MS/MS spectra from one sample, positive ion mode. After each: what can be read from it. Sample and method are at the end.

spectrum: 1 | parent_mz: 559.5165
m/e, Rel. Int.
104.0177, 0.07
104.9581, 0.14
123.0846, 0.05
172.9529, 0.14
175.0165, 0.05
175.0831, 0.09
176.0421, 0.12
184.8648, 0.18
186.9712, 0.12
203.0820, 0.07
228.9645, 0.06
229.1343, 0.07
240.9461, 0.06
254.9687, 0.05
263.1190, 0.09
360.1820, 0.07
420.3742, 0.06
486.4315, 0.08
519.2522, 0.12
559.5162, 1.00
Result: Likely inorganic or metal-containing ion. A better scan would help confirm this. tR 552 s.

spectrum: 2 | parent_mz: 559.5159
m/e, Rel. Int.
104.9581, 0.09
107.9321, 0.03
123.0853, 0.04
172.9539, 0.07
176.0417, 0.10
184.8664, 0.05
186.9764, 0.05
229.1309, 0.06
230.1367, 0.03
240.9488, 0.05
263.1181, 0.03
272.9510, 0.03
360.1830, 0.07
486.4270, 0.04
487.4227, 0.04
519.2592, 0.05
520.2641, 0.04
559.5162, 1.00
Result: Likely inorganic or metal-containing ion. A better scan would help confirm this. tR 551 s.

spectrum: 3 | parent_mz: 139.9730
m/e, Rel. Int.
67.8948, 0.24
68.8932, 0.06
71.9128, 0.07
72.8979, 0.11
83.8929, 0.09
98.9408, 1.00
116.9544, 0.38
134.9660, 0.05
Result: Likely inorganic or metal-containing ion. tR 580 s.

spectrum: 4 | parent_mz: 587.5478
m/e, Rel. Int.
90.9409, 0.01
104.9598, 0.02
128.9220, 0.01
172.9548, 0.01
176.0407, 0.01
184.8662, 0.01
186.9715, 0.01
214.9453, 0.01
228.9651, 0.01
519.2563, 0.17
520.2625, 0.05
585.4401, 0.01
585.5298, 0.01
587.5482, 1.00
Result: Likely inorganic or metal-containing ion. A better scan would help confirm this. tR 423 s.

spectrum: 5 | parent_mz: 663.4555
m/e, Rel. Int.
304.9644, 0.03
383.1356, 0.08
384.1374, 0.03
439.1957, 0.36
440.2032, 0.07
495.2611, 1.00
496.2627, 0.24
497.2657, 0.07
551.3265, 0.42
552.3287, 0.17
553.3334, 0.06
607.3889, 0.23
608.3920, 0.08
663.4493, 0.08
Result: Best ion formula, uncertain: C42H64O4P+. The call may need more than this one scan. tR 507 s.

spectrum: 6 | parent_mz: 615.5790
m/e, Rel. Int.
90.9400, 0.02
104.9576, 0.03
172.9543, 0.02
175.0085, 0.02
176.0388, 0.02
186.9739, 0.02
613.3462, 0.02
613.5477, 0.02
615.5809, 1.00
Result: Likely inorganic or metal-containing ion. tR 534 s.

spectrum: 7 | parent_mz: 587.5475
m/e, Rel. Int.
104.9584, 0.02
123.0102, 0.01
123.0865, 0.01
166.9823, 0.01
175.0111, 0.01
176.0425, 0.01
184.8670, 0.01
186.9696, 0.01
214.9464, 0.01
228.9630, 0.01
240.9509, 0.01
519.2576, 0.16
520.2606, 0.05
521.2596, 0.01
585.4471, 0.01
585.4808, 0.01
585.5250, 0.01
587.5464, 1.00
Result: Likely inorganic or metal-containing ion. A better scan would help confirm this. tR 424 s.

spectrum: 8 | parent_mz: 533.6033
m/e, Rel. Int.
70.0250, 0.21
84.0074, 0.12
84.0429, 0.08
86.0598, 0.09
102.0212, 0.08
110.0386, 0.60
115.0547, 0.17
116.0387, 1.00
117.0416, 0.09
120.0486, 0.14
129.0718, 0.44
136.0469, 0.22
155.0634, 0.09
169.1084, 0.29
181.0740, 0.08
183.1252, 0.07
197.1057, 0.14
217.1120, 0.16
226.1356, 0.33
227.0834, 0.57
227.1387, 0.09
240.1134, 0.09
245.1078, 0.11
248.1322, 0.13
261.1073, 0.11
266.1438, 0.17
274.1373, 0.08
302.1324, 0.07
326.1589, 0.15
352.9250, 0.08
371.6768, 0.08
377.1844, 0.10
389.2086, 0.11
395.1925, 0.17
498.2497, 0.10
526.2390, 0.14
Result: Fragments with one fitting formula: 169.1084 C7H13N4O+, 115.0547 C9H7+, 86.0598 C4H8NO+, 84.0074 C3H2NO2+. Formula: undetermined. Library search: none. tR 577 s.

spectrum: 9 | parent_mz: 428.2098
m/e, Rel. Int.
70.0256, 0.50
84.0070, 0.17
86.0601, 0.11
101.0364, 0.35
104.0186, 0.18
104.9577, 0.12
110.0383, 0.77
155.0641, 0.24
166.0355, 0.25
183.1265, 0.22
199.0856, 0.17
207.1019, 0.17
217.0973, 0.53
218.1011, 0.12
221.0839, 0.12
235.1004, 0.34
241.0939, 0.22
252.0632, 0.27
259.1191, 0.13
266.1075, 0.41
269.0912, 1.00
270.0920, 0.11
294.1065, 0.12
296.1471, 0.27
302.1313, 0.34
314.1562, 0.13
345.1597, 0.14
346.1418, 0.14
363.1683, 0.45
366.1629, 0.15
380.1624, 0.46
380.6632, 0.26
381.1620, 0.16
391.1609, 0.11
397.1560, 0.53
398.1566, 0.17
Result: Reads as calcium adduct ion (CaC17H39NO6Cl+). tR 568 s.

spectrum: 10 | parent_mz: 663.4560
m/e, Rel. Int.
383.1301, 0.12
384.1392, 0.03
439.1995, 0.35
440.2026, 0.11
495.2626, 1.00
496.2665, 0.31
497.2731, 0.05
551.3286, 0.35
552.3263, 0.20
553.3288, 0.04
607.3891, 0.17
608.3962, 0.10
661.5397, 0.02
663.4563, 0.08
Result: Best ion formula, uncertain: C42H64O4P+. The call may need more than this one scan. tR 505 s.

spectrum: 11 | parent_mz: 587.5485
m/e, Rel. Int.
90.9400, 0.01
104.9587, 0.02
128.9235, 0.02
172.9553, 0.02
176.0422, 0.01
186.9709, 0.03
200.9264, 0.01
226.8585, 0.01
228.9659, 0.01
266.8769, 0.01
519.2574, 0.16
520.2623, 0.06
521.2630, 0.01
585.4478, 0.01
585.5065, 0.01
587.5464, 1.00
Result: Likely inorganic or metal-containing ion. A better scan would help confirm this. tR 421 s.

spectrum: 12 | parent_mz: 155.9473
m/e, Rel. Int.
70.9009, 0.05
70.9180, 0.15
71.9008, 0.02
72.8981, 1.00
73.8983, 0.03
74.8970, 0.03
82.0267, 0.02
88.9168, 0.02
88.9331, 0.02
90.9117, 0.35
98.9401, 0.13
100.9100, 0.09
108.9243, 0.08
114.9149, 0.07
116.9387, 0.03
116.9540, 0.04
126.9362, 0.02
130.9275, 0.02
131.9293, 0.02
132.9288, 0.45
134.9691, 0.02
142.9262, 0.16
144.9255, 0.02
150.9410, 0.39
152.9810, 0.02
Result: Likely inorganic or metal-containing ion. tR 571 s.

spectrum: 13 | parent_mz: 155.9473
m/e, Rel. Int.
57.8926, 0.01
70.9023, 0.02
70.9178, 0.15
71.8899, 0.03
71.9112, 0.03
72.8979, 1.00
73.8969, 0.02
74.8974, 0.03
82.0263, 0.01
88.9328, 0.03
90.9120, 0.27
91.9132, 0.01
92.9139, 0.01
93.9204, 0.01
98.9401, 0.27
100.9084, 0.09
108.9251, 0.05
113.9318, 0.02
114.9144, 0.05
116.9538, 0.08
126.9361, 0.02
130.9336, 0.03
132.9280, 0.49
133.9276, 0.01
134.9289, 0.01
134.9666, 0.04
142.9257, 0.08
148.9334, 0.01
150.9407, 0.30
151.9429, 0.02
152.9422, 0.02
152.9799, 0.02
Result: Likely inorganic or metal-containing ion. tR 574 s.

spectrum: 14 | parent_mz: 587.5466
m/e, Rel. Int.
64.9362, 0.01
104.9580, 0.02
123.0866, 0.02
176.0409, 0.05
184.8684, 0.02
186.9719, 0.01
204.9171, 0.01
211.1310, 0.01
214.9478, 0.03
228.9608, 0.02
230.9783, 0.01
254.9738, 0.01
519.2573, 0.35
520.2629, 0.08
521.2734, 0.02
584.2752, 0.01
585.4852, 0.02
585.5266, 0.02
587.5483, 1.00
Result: Likely inorganic or metal-containing ion. A better scan would help confirm this. tR 419 s.

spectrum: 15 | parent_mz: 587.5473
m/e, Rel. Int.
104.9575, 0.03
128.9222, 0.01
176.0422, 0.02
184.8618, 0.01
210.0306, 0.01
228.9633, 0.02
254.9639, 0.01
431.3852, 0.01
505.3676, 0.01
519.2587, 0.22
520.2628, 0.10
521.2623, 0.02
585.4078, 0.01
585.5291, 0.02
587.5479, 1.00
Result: Likely inorganic or metal-containing ion. A better scan would help confirm this. tR 420 s.

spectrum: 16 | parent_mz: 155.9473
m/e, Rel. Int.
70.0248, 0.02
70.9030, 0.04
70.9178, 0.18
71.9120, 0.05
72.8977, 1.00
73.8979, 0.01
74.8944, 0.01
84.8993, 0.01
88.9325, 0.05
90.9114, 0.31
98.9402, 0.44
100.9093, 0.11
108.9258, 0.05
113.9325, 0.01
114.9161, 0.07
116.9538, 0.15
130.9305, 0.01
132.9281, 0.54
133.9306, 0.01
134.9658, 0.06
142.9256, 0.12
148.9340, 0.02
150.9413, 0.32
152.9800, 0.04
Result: Likely inorganic or metal-containing ion. tR 576 s.

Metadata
Organism: Paenibacillus
MS platform: impact HD
Time: 48 h
Medium: BHI
Material: bacterial culture extract
Study: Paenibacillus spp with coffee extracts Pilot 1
